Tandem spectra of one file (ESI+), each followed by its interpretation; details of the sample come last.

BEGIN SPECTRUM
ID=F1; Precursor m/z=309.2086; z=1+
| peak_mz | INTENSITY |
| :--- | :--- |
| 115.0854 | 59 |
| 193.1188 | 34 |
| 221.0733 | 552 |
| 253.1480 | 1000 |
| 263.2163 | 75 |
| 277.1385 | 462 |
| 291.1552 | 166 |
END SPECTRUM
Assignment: Ion formula C18H29O4+; adduct and structure open. This scan alone may not settle the call. Much of the strong signal is not assigned to this ion. Observed at 12.5 min.

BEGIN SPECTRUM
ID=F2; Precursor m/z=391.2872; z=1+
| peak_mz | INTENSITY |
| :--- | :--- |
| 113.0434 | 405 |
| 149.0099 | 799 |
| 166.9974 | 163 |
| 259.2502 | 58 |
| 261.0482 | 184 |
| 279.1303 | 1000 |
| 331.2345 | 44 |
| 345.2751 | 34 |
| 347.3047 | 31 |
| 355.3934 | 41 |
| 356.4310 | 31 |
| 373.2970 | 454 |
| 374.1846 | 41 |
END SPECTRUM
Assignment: Ion formula C24H39O4+; adduct and structure open. This scan alone may not settle the call. Much of the strong signal is not assigned to this ion. Observed at 12.6 min.

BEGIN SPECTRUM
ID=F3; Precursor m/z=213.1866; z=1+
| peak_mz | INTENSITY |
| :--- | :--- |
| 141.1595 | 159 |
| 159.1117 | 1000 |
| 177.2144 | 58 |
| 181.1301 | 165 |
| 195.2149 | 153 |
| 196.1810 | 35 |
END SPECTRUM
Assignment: Ion formula C13H25O2+; adduct and structure open. This scan alone may not settle the call. Much of the strong signal is not assigned to this ion. Observed at 12.7 min.

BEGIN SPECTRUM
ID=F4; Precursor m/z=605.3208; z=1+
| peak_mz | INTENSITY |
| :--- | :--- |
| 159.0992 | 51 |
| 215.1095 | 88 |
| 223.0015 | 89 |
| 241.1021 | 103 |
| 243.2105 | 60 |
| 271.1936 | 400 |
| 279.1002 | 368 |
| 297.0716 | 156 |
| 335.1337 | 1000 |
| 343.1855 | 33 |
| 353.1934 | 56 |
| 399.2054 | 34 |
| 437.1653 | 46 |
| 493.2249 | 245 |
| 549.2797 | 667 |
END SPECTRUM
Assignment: Ion formula C33H51O6P2+; adduct and structure open. This scan alone may not settle the call. Observed at 12.8 min.

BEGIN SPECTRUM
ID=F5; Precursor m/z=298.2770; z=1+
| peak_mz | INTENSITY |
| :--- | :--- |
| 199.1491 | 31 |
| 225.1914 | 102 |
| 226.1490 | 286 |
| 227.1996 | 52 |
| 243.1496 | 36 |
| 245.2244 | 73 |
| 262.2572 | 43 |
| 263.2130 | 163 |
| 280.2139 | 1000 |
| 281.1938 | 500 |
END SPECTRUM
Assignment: Ion formula probably C18H36NO2+. Much of the strong signal is not assigned to this ion. Observed at 12.8 min.

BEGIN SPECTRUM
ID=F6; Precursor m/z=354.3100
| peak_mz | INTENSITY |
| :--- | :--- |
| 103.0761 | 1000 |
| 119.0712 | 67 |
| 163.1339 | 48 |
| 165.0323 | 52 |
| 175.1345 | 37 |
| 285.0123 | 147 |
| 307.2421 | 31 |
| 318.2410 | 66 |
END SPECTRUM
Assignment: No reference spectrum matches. No confident formula. Low-mass fragments fit 119.0712 C5H11O3+, 103.0761 C5H11O2+. Observed at 12.8 min.

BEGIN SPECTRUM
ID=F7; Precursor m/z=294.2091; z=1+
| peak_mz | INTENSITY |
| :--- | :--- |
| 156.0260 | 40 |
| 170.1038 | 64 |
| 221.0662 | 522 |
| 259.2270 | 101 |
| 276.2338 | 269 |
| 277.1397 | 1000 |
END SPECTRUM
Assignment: Ion formula probably C17H28NO3+. Much of the strong signal is not assigned to this ion. Observed at 12.9 min.

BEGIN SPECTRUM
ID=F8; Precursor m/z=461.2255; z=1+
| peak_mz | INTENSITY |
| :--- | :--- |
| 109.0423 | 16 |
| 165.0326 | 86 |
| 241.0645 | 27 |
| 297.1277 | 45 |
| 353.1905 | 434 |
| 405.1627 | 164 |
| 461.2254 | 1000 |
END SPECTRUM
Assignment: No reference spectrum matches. Tentative formulas, best first: C22H39O6P2+ (100% of fragment height). Neutral losses: C4H8 to 405.1627. Observed at 12.9 min.

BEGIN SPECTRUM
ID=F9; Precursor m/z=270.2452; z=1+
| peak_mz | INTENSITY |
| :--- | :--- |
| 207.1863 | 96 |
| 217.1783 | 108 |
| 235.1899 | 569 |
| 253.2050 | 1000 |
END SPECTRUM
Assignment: Ion formula probably C16H32NO2+. Observed at 12.9 min.

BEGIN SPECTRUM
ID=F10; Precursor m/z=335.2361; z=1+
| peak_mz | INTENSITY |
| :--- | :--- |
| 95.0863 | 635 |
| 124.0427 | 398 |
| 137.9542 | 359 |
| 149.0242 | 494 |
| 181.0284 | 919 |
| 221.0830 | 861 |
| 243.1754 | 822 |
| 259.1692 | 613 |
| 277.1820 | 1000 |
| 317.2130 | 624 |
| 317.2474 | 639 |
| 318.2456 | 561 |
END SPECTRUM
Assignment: Ion formula probably C19H31N2O3+. Observed at 13.0 min.

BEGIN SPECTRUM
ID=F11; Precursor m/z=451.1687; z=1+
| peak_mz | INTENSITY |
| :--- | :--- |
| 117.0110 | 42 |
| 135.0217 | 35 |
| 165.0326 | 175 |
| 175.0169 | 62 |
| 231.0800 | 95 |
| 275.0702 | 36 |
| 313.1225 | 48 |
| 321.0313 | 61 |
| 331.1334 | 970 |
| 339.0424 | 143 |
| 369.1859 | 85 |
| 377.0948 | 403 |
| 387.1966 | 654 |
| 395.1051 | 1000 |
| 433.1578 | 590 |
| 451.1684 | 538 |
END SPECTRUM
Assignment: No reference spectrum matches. Tentative formulas, best first: C19H33O8P2+ (100% of fragment height); C24H29NaO5P+ (100% of fragment height). Top candidate: [M+H]+ of C19H32O8P2. Under C19H33O8P2+: fragment formulas: 433.1578 C19H31O7P2+, 395.1051 C15H25O8P2+, 377.0948 C15H23O7P2+, 369.1859 C19H30O5P+, 339.0424 C11H17O8P2+, 321.0313 C11H15O7P2+, 313.1225 C15H22O5P+, 231.0800 C10H16O4P+, 175.0169 C6H8O4P+, 165.0326 C5H10O4P+. Neutral losses: H2O to 433.1578, C4H8 to 395.1051. Observed at 13.1 min.

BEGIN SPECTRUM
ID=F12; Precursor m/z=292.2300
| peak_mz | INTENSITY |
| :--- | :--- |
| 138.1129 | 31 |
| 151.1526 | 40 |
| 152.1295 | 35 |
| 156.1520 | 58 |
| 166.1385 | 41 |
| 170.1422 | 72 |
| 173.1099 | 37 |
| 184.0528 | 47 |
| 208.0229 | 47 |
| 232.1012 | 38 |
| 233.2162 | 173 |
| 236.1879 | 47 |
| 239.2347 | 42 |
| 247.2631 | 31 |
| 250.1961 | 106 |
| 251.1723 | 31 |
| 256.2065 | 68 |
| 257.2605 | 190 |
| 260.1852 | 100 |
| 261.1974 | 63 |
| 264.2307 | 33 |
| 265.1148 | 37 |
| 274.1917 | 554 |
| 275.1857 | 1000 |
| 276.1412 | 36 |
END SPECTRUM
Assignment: Ion formula probably C18H30NO2+. Observed at 13.2 min.

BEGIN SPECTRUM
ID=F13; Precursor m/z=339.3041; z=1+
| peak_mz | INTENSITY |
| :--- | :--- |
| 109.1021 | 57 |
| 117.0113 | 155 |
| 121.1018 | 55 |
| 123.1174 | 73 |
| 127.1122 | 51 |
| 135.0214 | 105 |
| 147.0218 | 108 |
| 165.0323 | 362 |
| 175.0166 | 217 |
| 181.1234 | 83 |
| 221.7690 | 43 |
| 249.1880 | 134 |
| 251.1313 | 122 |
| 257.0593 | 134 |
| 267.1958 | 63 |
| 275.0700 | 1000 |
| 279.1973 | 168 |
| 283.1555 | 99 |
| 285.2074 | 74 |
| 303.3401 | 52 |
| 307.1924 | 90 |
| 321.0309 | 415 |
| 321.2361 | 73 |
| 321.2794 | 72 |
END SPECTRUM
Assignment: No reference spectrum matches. No confident formula. Low-mass fragments fit 123.1174 C9H15+, 121.1018 C9H13+, 109.1021 C8H13+. Observed at 13.3 min.

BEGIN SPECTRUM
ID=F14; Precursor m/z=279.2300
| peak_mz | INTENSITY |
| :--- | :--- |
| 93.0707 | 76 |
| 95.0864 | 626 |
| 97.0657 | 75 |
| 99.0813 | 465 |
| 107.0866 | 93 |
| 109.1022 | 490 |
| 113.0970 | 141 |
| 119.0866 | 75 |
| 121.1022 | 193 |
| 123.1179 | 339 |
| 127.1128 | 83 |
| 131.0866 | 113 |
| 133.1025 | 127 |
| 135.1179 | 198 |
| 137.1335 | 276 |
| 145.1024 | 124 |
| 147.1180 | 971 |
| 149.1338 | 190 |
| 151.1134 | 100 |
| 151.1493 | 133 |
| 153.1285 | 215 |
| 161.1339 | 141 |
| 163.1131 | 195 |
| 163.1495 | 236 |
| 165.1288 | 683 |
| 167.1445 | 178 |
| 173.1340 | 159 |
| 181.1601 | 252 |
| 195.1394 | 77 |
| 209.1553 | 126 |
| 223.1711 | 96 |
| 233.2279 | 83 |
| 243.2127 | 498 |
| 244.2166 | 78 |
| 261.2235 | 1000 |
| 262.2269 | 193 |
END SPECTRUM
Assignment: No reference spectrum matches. No confident formula. Low-mass fragments fit 127.1128 C8H15O+, 113.0970 C7H13O+, 99.0813 C6H11O+. Observed at 13.6 min.

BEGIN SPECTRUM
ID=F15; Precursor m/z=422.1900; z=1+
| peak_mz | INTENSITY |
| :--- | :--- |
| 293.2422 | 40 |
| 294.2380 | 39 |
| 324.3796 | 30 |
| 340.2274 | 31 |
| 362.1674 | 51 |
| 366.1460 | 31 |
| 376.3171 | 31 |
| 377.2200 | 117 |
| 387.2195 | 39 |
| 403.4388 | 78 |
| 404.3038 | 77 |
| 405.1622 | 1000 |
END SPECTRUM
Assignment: Ion formula probably C27H24N3O2+. (p = 0.60). Observed at 13.7 min.
Peak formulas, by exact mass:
  362.1674 = C25H20N3+
  405.1622 = C27H21N2O2+

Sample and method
Organism or sample type: Mus musculus
Acquired on: LTQ Orbitrap Velos
Preparation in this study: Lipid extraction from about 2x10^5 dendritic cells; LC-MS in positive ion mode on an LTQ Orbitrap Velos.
Treatment: mock inoculum
Method: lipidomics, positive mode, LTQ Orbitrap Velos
Time: 4 h
Material: dendritic cells
Project: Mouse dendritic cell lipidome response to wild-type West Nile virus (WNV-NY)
Keywords: omics, proteomics, West Nile virus
